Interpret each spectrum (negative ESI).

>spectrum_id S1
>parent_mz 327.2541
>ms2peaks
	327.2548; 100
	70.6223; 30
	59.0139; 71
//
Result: The ion is C19H35O4-. A better scan would help confirm this. The spectrum may be mixed. Observed at 355 s. Energy setting: 30.
Assigned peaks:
59.0139 C2H3O2-
327.2548 precursor

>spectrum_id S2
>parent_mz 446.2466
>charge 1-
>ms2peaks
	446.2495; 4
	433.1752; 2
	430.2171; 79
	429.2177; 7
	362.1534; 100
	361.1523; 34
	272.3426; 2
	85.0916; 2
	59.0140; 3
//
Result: Best ion formula, uncertain: C22H37O9-. The selected precursor is its M+1 isotope peak. Observed at 361 s. Energy setting: 30.

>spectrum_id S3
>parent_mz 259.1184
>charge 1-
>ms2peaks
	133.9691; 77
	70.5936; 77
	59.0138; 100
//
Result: The ion is C12H19O6-. A better scan would help confirm this. Some main peaks are unassigned, so the spectrum may be mixed. Observed at 356 s. Energy setting: 30.

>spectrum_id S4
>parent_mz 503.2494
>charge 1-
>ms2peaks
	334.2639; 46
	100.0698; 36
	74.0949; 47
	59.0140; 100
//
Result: Best ion formula, uncertain: C24H39O11-. Another ion of the same compound would help confirm this. The spectrum may be mixed. Observed at 348 s. Energy setting: 30.

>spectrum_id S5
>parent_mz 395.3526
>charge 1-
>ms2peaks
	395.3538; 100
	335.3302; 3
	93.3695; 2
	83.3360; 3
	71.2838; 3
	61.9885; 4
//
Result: Best ion formula, uncertain: C25H47O3-. A better scan would help confirm this. Observed at 341 s. Energy setting: 30.

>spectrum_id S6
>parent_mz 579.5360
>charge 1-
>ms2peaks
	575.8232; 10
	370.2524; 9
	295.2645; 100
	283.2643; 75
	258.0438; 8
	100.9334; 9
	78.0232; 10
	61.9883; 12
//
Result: The ion is C37H71O4-. A better scan would help confirm this. Observed at 350 s. Energy setting: 30.
Assigned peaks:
283.2643 C18H35O2-
295.2645 C19H35O2-

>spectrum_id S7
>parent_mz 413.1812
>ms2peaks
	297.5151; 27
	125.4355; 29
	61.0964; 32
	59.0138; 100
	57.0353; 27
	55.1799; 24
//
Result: The ion is C20H29O9-. The spectrum may be mixed. Observed at 361 s. Energy setting: 30.
Assigned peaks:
57.0353 C3H5O-
59.0138 C2H3O2-

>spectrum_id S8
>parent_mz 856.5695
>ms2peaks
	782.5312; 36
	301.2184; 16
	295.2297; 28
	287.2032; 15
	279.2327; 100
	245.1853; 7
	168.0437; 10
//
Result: Likely the lipid PC 36:4;O (C44H80NO9P, [M+CH3COO]-). Observed at 357 s. Energy setting: 30.
Assigned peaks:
168.0437 C4H11NO4P-
279.2327 C18H31O2-
295.2297 C21H29N-•

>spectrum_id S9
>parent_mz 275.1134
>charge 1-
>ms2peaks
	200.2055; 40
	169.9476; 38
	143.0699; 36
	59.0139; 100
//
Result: Best ion formula, uncertain: C12H19O7-. The spectrum may be mixed. Observed at 355 s. Energy setting: 30.

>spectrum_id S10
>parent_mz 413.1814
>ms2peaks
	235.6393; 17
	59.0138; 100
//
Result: Best ion formula, uncertain: C20H29O9-. Another ion of the same compound would help confirm this. The spectrum may be mixed. Observed at 350 s. Energy setting: 30.
Assigned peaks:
59.0138 C2H3O2-

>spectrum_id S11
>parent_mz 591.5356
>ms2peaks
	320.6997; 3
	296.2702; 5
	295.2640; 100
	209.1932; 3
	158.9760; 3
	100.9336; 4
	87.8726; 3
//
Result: Best ion formula, uncertain: C38H71O4-. Observed at 349 s. Energy setting: 30.
Assigned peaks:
295.2640 C19H35O2-

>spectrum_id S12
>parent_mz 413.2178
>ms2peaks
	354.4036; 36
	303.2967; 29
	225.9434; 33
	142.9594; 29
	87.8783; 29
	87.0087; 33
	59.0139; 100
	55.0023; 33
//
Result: The ion is C21H33O8-. A better scan would help confirm this. Some main peaks are unassigned, so the spectrum may be mixed. The spectrum may be mixed. Observed at 345 s. Energy setting: 30.

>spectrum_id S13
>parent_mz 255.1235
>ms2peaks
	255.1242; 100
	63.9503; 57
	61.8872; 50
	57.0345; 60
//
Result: Best ion formula, uncertain: C13H19O5-. The spectrum may be mixed. Observed at 362 s. Energy setting: 30.

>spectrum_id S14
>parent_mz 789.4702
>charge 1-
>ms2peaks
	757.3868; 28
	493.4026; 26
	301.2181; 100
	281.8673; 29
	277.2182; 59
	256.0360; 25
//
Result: Best ion formula, uncertain: C44H70O10P-. Observed at 357 s. Energy setting: 30.
Assigned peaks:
277.2182 C18H29O2-
301.2181 C20H29O2-
493.4026 C27H58O5P-

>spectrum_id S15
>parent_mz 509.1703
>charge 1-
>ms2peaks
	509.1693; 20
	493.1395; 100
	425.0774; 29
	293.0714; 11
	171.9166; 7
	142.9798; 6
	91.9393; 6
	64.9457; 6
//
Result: Ranked ion formulas (unconfirmed): C22H29N4O8S-, score 0.31; C30H25N2O6-, score 0.08. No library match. Observed at 351 s. Energy setting: 30.

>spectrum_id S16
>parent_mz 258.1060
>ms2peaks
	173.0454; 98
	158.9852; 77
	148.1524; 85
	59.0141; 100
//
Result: The ion is C12H17O6-. The selected precursor is its M+1 isotope peak. The spectrum may be mixed. Observed at 342 s. Energy setting: 30.

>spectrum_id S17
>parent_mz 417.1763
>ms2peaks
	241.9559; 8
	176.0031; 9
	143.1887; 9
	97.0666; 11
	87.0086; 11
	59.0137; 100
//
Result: The ion is C19H29O10-. A better scan would help confirm this. The spectrum may be mixed. Observed at 347 s. Energy setting: 30.
Assigned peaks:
59.0137 C2H3O2-
87.0086 C3H3O3-
97.0666 C6H9O-

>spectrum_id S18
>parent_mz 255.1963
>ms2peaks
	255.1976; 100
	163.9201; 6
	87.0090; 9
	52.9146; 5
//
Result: Best ion formula, uncertain: C15H27O3-. The spectrum may be mixed. Observed at 360 s. Energy setting: 30.

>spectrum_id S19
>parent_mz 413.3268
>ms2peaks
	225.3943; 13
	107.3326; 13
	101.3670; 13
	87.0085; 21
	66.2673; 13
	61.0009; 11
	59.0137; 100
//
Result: The ion is C24H45O5-. The spectrum may be mixed. Observed at 351 s. Energy setting: 30.
Assigned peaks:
59.0137 C2H3O2-
87.0085 C3H3O3-

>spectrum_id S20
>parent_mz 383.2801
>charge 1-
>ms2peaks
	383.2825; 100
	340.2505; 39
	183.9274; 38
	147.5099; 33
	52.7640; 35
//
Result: Best ion formula, uncertain: C22H39O5-. A better scan would help confirm this. Some main peaks are unassigned, so the spectrum may be mixed. The spectrum may be mixed. Observed at 349 s. Energy setting: 30.

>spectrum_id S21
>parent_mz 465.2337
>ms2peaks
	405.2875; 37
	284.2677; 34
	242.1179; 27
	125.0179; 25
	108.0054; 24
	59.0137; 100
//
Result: Best ion formula, uncertain: C21H37O11-. Another ion of the same compound would help confirm this. The spectrum may be mixed. Observed at 353 s. Energy setting: 30.
Assigned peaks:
59.0137 C2H3O2-

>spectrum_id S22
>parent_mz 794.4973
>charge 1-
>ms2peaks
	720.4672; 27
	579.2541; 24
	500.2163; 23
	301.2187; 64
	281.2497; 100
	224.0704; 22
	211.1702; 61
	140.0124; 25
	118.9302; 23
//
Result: Best ion formula, uncertain: C43H73NO10P-. A better scan would help confirm this. Observed at 342 s. Energy setting: 30.

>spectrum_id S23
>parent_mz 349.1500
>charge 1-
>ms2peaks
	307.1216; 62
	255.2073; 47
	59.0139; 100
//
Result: Best ion formula, uncertain: C15H25O9-. Some main peaks are unassigned, so the spectrum may be mixed. The spectrum may be mixed. Observed at 342 s. Energy setting: 30.

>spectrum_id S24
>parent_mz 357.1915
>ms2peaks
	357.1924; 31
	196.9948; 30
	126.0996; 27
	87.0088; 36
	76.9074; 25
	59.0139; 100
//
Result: Best ion formula, uncertain: C18H29O7-. The spectrum may be mixed. Observed at 345 s. Energy setting: 30.
Assigned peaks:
59.0139 C2H3O2-
87.0088 C3H3O3-
357.1924 precursor

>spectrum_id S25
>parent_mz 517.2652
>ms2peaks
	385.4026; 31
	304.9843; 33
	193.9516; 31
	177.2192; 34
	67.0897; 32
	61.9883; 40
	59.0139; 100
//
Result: Best ion formula, uncertain: C25H41O11-. Another ion of the same compound would help confirm this. Some main peaks are unassigned, so the spectrum may be mixed. The spectrum may be mixed. Observed at 353 s. Energy setting: 30.

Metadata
Species: Caenorhabditis elegans
MS platform: Thermo Orbitrap ID-X Tribrid
Run details: material: whole worms (day 1 adults); method: negative mode lipidomics, C18; genotype: wild type; time: day 1 adult; medium: NGM plates with OP50, 51 mM NaCl; sample source: C.Elegans tissue
Dataset: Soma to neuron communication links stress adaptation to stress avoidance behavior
